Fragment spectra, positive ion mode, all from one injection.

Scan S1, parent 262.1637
TALL at m/z 102.0915 [C5H12NO+ (loss of C7H12O4)] / 134.0963 [C9H12N+ (loss of C3H12O5)].
MEDIUM at m/z 57.0703 [C4H9+] / 90.9765 / 191.0600 / 237.9098.
SHORT at m/z 105.0702 [C8H9+ (loss of C4H15NO5)] / 116.0526 / 123.0809 [C8H11O+ (loss of C4H13NO4)] / 228.9731.
Result: Ion formula probably C12H24NO5+. This scan alone may not settle the call. (p = 0.65). Eluted at 1.9 min.

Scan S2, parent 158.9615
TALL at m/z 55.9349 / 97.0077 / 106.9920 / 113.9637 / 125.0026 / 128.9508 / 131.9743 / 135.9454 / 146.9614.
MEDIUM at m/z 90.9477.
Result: Likely inorganic or metal-containing ion. (p = 0.80). Eluted at 1.2 min.

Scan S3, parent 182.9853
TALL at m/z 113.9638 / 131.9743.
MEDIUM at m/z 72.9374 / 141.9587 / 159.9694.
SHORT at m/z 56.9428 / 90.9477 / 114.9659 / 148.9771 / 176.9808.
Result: Likely inorganic or metal-containing ion. (p = 0.80). Eluted at 1.2 min.

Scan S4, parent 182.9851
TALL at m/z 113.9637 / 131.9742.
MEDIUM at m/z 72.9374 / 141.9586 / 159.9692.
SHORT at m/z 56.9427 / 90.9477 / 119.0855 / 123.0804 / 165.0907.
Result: Likely inorganic or metal-containing ion. (p = 0.80). Eluted at 1.7 min.

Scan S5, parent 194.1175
TALL at m/z 135.0441 [C8H7O2+ (loss of C3H9N)] / 194.1176 [C11H16NO2+ (precursor)].
MEDIUM at m/z 58.0656 [C3H8N+ (loss of C8H8O2)].
SHORT at m/z 89.0599 / 107.0492 [C7H7O+ (loss of C4H9NO)] / 136.0475 / 138.0660 / 141.9704 / 170.9731 / 177.0544.
Result: [M]+ of C11H16NO2; best candidate, uncertain: (4-carboxyphenyl)methyl-trimethylazanium, C[N+](C)(C)Cc1ccc(C(=O)O)cc1. (p = 0.56). Eluted at 1.2 min.
Structure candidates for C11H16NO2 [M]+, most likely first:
- (4-carboxyphenyl)methyl-trimethylazanium, C[N+](C)(C)Cc1ccc(C(=O)O)cc1: 0.56
- (3-carboxyphenyl)methyl-trimethylazanium, C[N+](C)(C)Cc1cccc(C(=O)O)c1: 0.06
- none of these: 0.38

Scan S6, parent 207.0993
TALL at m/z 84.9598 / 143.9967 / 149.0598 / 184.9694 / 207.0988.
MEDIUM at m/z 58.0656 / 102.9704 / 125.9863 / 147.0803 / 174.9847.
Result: Ion formula probably C10H16NaO3+. This ion alone may not settle the call. Much of the strong signal is not assigned to this ion. Eluted at 1.6 min.

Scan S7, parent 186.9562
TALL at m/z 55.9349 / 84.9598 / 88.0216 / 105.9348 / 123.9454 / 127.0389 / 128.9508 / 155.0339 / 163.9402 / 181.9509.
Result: Likely inorganic or metal-containing ion. This scan alone may not settle the call. (p = 0.78). Eluted at 1.7 min.

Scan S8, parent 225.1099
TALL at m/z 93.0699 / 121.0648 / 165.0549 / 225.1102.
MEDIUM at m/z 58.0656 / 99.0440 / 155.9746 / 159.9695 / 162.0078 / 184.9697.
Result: C10H18NaO4+; most likely C10H18O4 as [M+Na]+. No structure assigned. Eluted at 1.9 min.

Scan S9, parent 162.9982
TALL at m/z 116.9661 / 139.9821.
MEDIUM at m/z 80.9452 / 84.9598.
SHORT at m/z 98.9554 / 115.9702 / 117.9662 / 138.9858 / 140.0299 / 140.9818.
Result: Likely inorganic or metal-containing ion. (p = 0.80). Eluted at 1.8 min.

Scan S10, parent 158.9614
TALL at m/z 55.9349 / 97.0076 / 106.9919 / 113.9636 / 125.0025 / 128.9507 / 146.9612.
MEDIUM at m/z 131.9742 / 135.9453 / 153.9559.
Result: Likely inorganic or metal-containing ion. (p = 0.80). Eluted at 1.5 min.

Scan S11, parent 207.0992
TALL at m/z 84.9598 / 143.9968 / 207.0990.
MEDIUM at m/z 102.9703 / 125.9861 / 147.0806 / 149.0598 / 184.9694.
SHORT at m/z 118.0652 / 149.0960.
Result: Ion formula probably C10H16NaO3+. This ion alone may not settle the call. Much of the strong signal is not assigned to this ion. Eluted at 2.0 min.

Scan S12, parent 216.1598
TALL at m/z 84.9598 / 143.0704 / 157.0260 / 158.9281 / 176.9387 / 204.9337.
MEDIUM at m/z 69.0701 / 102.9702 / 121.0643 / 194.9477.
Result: Composition C11H22NO3+; not identified further. This scan alone may not settle the call. Eluted at 1.8 min.

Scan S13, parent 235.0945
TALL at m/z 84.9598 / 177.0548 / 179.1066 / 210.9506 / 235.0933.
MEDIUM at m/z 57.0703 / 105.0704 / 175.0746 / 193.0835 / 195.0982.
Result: Ion formula probably C11H16NaO4+. This scan alone may not settle the call. Eluted at 1.8 min.

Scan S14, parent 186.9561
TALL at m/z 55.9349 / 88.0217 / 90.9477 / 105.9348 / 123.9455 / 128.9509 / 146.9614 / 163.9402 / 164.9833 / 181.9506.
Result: Likely inorganic or metal-containing ion. (p = 0.80). Eluted at 1.3 min.

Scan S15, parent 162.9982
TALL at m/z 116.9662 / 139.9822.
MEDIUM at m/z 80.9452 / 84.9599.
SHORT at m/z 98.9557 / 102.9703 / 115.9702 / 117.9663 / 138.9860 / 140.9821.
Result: Likely inorganic or metal-containing ion. (p = 0.80). Eluted at 1.2 min.

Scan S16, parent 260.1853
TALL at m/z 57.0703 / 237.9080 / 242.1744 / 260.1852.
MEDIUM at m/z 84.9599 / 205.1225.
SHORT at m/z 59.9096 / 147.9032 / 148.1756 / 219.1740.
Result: Ion formula probably C13H26NO4+. Eluted at 1.6 min.

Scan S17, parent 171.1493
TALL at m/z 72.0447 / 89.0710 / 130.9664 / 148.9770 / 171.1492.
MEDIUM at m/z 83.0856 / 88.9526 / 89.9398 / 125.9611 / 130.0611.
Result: C9H19N2O+; most likely C9H18N2O as [M+H]+. No structure assigned. Much of the strong signal is not assigned to this ion. Eluted at 1.5 min.

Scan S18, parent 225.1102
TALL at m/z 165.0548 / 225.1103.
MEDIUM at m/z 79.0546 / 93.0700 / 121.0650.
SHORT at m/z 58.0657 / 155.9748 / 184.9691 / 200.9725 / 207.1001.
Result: Ion formula probably C10H18NaO4+. This scan alone may not settle the call. Eluted at 1.2 min.

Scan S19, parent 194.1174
TALL at m/z 135.0440 [C8H7O2+ (loss of C3H9N)] / 194.1175 [C11H16NO2+ (precursor)].
MEDIUM at m/z 58.0656 [C3H8N+ (loss of C8H8O2)].
SHORT at m/z 59.0496 [C3H7O+ (loss of C8H9NO)] / 107.0493 [C7H7O+ (loss of C4H9NO)] / 136.0476 / 138.0664 / 141.9706 / 170.9731 / 177.0547.
Result: [M]+ of C11H16NO2; best candidate, uncertain: (4-carboxyphenyl)methyl-trimethylazanium, C[N+](C)(C)Cc1ccc(C(=O)O)cc1. (p = 0.55). Eluted at 1.8 min.
Structure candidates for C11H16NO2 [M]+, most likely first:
- (4-carboxyphenyl)methyl-trimethylazanium, C[N+](C)(C)Cc1ccc(C(=O)O)cc1: 0.55
- (3-carboxyphenyl)methyl-trimethylazanium, C[N+](C)(C)Cc1cccc(C(=O)O)c1: 0.06
- none of these: 0.39

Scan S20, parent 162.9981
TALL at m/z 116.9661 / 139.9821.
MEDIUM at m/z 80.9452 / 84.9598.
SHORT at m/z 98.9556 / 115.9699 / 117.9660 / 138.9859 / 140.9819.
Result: Likely inorganic or metal-containing ion. (p = 0.80). Eluted at 1.5 min.

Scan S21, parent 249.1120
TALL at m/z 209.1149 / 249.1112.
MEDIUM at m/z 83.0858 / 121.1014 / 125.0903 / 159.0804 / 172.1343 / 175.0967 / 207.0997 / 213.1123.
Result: Ion formula probably C14H17O4+. Eluted at 2.2 min.

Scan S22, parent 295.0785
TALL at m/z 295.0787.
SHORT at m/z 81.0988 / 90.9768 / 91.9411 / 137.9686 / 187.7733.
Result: Composition C12H16NaO7+; not identified further. This scan alone may not settle the call. Eluted at 1.9 min.

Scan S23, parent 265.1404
TALL at m/z 207.0992 [C10H16NaO3+ (loss of C3H6O)] / 265.1407 [C13H22NaO4+ (precursor)].
MEDIUM at m/z 208.1023.
SHORT at m/z 209.0440 / 221.0574.
Result: Ion formula probably C13H22NaO4+. (p = 0.74). Eluted at 2.2 min.

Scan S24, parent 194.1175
TALL at m/z 135.0440 [C8H7O2+ (loss of C3H9N)] / 194.1175 [C11H16NO2+ (precursor)].
MEDIUM at m/z 58.0656 [C3H8N+ (loss of C8H8O2)].
SHORT at m/z 59.0496 [C3H7O+ (loss of C8H9NO)] / 89.0598 / 107.0490 [C7H7O+ (loss of C4H9NO)] / 136.0475 / 138.0661 / 170.9734 / 177.0544.
Result: [M]+ of C11H16NO2; best candidate, uncertain: (4-carboxyphenyl)methyl-trimethylazanium, C[N+](C)(C)Cc1ccc(C(=O)O)cc1. (p = 0.56). Eluted at 1.6 min.
Structure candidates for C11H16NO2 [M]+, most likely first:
- (4-carboxyphenyl)methyl-trimethylazanium, C[N+](C)(C)Cc1ccc(C(=O)O)cc1: 0.56
- (3-carboxyphenyl)methyl-trimethylazanium, C[N+](C)(C)Cc1cccc(C(=O)O)c1: 0.06
- none of these: 0.38

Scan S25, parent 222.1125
TALL at m/z 58.0656 [C3H8N+ (loss of C9H8O3)] / 90.9767 / 119.0491 [C8H7O+ (loss of C4H9NO2)] / 163.0391 [C9H7O3+ (loss of C3H9N)] / 178.1227 [C11H16NO+ (loss of CO2)] / 222.1127 [C12H16NO3+ (precursor)].
MEDIUM at m/z 91.0542 [C7H7+ (loss of C5H9NO3)] / 135.0443 [C8H7O2+ (loss of C4H9NO)] / 199.9976.
SHORT at m/z 179.1268.
Result: Composition C12H16NO3+; not identified further. (p = 1.00). Eluted at 1.7 min.
Structure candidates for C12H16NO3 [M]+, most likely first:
- C[N+](C)(C)CC(=O)c1ccc(C(=O)O)cc1 (in silico): 0.09
- C[N+](C)(C)C(C(=O)O)C(=O)c1ccccc1 (in silico): 0.07
- none of these: 0.84

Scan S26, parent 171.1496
TALL at m/z 72.0447 [C3H6NO+ (loss of C6H13N)] / 89.0710 [C3H9N2O+ (loss of C6H10)] / 93.0699 [C7H9+ (loss of C2H10N2O)] / 107.0855 [C8H11+ (loss of CH8N2O)] / 125.0962 [C8H13O+ (loss of CH6N2)] / 130.9664 / 148.9771 / 171.1493 [C9H19N2O+ (precursor)].
MEDIUM at m/z 88.9527 / 153.0909.
Result: C9H19N2O+; most likely C9H18N2O as [M+H]+. No structure assigned. (p = 0.83). Eluted at 1.9 min.
Structure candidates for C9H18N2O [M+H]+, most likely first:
- 3-Cyclohexyl-1,1-dimethylurea, CN(C)C(=O)NC1CCCCC1: 0.12
- 1-Cyclohexyl-3-ethylurea, CCNC(=O)NC1CCCCC1: 0.03
- none of these: 0.85

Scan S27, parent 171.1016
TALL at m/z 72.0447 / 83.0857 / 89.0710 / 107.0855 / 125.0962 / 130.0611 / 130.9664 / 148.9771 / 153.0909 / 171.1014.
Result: Composition C9H15O3+; not identified further. Eluted at 1.9 min.

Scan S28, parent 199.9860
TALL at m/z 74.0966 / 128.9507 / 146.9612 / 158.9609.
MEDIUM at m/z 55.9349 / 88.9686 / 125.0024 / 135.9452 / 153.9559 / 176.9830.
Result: Likely inorganic or metal-containing ion. (p = 0.80). Eluted at 1.4 min.

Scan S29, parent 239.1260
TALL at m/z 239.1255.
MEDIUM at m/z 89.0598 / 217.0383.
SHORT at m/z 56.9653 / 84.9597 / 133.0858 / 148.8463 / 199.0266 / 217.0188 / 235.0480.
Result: Ion formula probably C11H20NaO4+. This ion alone may not settle the call. Eluted at 1.7 min.

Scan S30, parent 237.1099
TALL at m/z 89.0598 [C4H9O2+ (loss of C7H9NaO2)].
MEDIUM at m/z 56.9655 / 84.9600 / 147.0447 / 195.0990 [C9H16NaO3+ (loss of C2H2O)] / 220.1328.
Result: Ion formula probably C11H18NaO4+. This ion alone may not settle the call. (p = 0.65). Eluted at 1.9 min.

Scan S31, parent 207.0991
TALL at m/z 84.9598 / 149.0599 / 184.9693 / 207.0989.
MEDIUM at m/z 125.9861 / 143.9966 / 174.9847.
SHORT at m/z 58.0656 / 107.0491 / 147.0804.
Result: Composition C10H16NaO3+; not identified further. This ion alone may not settle the call. Much of the strong signal is not assigned to this ion. Eluted at 1.3 min.

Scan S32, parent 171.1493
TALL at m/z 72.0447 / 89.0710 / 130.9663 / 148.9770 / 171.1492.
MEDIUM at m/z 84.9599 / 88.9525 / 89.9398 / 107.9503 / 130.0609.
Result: Ion formula probably C9H19N2O+. Much of the strong signal is not assigned to this ion. Eluted at 1.3 min.

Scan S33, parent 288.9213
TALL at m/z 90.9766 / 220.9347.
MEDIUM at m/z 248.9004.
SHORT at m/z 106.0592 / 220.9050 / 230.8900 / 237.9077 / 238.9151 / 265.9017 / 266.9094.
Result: Likely inorganic or metal-containing ion. (p = 0.80). Eluted at 1.4 min.

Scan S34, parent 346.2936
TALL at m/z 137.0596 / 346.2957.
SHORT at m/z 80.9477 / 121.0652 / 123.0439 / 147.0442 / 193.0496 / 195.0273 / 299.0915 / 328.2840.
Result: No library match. Formula candidates: C19H40NO4+, score 0.91. The first would be C19H39NO4 as [M+H]+. Under C19H40NO4+: fragment formulas: 328.2840 C19H38NO3+, 137.0596 C8H9O2+, 123.0439 C7H7O2+, 121.0652 C8H9O+. Losses from the precursor: H2O to 328.2840. Eluted at 2.1 min.

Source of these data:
Organism or sample type: Mus musculus
Instrument: Q Exactive
Preparation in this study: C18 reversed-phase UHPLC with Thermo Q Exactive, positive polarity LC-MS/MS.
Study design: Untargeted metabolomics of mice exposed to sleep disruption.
Sample metadata: strain: C57BL/6N; treatment: sleep disruption (group not specified); method: C18 reversed-phase UHPLC, positive mode, Q Exactive
Study: ONR MouseStudy
MassIVE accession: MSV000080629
